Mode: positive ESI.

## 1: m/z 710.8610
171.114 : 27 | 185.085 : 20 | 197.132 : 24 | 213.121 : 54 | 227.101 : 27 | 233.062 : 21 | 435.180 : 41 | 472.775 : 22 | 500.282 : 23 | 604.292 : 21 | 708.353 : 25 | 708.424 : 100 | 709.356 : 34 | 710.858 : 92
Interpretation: No formula scored well. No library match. RT = 179 s

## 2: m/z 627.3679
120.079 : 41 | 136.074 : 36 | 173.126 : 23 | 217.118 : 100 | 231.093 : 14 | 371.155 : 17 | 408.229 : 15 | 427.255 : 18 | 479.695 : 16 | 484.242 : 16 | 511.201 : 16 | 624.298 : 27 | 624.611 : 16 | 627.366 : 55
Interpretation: No formula scored well. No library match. RT = 182 s

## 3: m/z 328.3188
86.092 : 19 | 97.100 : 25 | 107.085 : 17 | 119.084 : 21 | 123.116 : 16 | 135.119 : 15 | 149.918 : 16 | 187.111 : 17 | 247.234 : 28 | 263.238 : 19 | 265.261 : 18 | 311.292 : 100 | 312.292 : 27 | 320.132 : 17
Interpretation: Precursor loses NH3 to 311.292. Peaks explained: 311.292 C20H39O2+, 119.084 C9H11+, 97.100 C7H13+. Tentative composition C20H42NO2+. Some main peaks are unassigned, so the spectrum may be mixed. RT = 189 s

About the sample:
Organism: Mus musculus
MS platform: maXis
Preparation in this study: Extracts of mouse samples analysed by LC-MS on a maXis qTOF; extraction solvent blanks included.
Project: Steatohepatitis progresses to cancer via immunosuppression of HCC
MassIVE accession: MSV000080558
